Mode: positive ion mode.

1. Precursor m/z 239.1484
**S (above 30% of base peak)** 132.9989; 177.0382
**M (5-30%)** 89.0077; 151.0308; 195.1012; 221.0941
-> The ion is C10H23O6+. This scan alone may not settle the call. Some main peaks are unassigned, so the spectrum may be mixed. RT 3.1 min.

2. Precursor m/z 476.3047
**S (above 30% of base peak)** 133.0857 [C6H13O3+]; 177.1118 [C8H17O4+]
**M (5-30%)** 221.1383 [C10H21O5+]; 364.1741; 459.2794 [C20H43O11+]
**W (below 5%)** 131.0703; 148.0753; 175.0959; 363.1718; 415.2526
-> [M+NH4]+ of C20H42O11; best candidate, uncertain: decaethylene glycol, OCCOCCOCCOCCOCCOCCOCCOCCOCCOCCO. Class: Organooxygen compounds. Confidence 0.60. RT 3.1 min.
Possible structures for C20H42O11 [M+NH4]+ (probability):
0.60 decaethylene glycol, OCCOCCOCCOCCOCCOCCOCCOCCOCCOCCO
0.40 other

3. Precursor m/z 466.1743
**S (above 30% of base peak)** 393.0858 [C15H23O8P2+]
**M (5-30%)** 337.0232 [C11H15O8P2+]; 449.1475 [C19H31O8P2+]
**W (below 5%)** 126.0213
-> Best ion formula, uncertain: C19H34NO8P2+. This ion alone may not settle the call. Confidence 0.64. RT 2.9 min.

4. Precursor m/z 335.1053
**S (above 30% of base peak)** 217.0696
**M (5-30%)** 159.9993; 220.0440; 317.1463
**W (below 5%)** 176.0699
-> The ion is C16H19N2O4S+. This scan alone may not settle the call. RT 2.8 min.

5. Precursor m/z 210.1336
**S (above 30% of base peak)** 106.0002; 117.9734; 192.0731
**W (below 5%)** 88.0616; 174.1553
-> Best ion formula, uncertain: C8H20NO5+. This scan alone may not settle the call. Some main peaks are unassigned, so the spectrum may be mixed. RT 3.4 min.

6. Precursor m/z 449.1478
**S (above 30% of base peak)** 337.0233 [C11H15O8P2+]; 393.0860 [C15H23O8P2+]
**M (5-30%)** 260.9922 [C5H11O8P2+]; 449.1483 [precursor]
-> Best ion formula, uncertain: C19H31O8P2+. This scan alone may not settle the call. Confidence 0.71. RT 2.8 min.
Possible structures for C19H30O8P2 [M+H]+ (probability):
0.32 CC(C)(C)c1ccc(OP2(=O)OCC3(COP(=O)(O)OC3)CO2)c(C(C)(C)C)c1
0.68 other

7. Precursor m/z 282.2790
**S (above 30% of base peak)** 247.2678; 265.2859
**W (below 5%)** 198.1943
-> The ion is C18H36NO+. This scan alone may not settle the call. Some main peaks are unassigned, so the spectrum may be mixed. RT 3.5 min.

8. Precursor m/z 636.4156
**S (above 30% of base peak)** 133.0857 [C6H13O3+]
**M (5-30%)** 99.0437 [C5H7O2+]; 99.0802 [C6H11O+]; 131.0703 [C6H11O3+]; 143.1067 [C8H15O2+]; 177.1120 [C8H17O4+]; 187.1320 [C10H19O3+]
**W (below 5%)** 110.0097; 175.0960 [C8H15O4+]; 203.1019; 332.3983; 347.9289; 413.4132; 600.8599; 627.9996
-> Best ion formula, uncertain: C28H62NO14+. Confidence 0.64. RT 3.2 min.
Possible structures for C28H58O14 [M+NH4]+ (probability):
0.08 OCCOCCOCCOCCOCCOCCOCCCCOCCOCCOCCOCCOCCOCCO (in silico)
0.03 OCCOCCOCCOCCOCCOCCCCOCCOCCOCCOCCOCCOCCOCCO (in silico)
0.89 other

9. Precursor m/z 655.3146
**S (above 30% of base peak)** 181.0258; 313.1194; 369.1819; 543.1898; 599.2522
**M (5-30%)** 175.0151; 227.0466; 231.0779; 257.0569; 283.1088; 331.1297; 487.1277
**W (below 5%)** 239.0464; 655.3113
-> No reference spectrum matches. Ranked ion formulas (unconfirmed): C33H53O9P2+ 0.17. Neutral losses: C4H8 to 599.2522. RT 3.0 min.

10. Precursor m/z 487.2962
**S (above 30% of base peak)** 375.1716 [C21H28O4P+]
**M (5-30%)** 319.1089 [C17H20O4P+]; 431.2341 [C25H36O4P+]
-> [M+H]+ of C29H43O4P; best candidate, uncertain: CC(C)(C)c1cc2c(c(C(C)(C)C)c1)OP(=O)(O)Oc1c(cc(C(C)(C)C)cc1C(C)(C)C)C2. Class: Organic phosphoric acids and derivatives. Confidence 0.54. RT 2.7 min.
Possible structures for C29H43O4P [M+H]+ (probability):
0.54 CC(C)(C)c1cc2c(c(C(C)(C)C)c1)OP(=O)(O)Oc1c(cc(C(C)(C)C)cc1C(C)(C)C)C2
0.04 CC(C)(C)c1ccc2c(C(C)(C)C)c1Cc1c(C(C)(C)C)ccc(c1C(C)(C)C)OP(=O)(O)O2
0.04 COP1(=O)Oc2c(cc(C(C)(C)C)cc2C(C)(C)C)-c2cc(C(C)(C)C)cc(C(C)(C)C)c2O1
0.04 CC(C)(C)c1cc2c(c(C(C)(C)C)c1)Cc1c(cc(C(C)(C)C)cc1C(C)(C)C)OP(=O)(O)O2
0.34 other

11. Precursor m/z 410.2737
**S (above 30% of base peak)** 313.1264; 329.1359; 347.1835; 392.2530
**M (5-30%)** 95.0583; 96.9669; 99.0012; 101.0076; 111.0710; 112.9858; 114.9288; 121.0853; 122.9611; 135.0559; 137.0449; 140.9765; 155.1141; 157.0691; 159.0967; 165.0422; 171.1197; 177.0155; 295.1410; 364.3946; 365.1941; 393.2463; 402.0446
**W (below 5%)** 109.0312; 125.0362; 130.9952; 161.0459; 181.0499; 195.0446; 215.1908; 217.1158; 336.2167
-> Best ion formula, uncertain: C19H40NO8+. This scan alone may not settle the call. Some main peaks are unassigned, so the spectrum may be mixed. RT 3.1 min.

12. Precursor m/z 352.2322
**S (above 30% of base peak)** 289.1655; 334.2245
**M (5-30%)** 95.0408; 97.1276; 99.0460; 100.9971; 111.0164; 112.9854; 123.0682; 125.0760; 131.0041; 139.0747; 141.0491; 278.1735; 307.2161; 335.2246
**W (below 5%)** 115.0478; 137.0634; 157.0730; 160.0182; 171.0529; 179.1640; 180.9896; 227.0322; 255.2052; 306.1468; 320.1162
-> The ion is C16H34NO7+. This scan alone may not settle the call. RT 3.0 min.

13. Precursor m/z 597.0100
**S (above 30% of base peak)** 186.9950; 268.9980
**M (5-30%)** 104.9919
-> Likely salt cluster ion: C14H21O14Na8+. Confidence 0.94. RT 3.3 min.

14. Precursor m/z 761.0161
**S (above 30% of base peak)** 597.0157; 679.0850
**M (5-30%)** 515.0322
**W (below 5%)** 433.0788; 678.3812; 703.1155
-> Likely salt cluster ion: C18H27O18Na10+. This scan alone may not settle the call. Confidence 0.84. RT 3.3 min.

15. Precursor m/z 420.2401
**S (above 30% of base peak)** 121.0645 [C8H9O+]; 153.0214 [C4H9O4S+]; 291.0893 [C12H19O6S+]
**M (5-30%)** 108.9951 [C2H5O3S+]; 165.0908 [C10H13O2+]; 197.0475 [C6H13O5S+]; 238.0834
-> [M+NH4]+ of C20H34O6S; a weak lead is entsufon, CC(C)(C)CC(C)(C)c1ccc(OCCOCCOCCS(=O)(=O)O)cc1 or something close to it. Confidence 0.53. RT 3.1 min.
Possible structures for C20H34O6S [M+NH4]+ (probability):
0.49 entsufon, CC(C)(C)CC(C)(C)c1ccc(OCCOCCOCCS(=O)(=O)O)cc1
0.51 other

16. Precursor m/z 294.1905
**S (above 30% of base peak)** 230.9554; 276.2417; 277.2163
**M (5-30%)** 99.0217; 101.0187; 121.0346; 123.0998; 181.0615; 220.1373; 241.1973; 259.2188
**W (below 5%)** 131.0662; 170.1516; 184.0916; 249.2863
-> Best ion formula, uncertain: C13H28NO6+. This scan alone may not settle the call. Some main peaks are unassigned, so the spectrum may be mixed. RT 3.2 min.

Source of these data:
Sample origin: Homo sapiens
Instrument: LTQ Orbitrap Velos
Run details: material: Calu-3 2B4 cells; treatment: MERS-CoV expressing RFP infection; method: lipidomics, positive mode; time: 24 hours
Project: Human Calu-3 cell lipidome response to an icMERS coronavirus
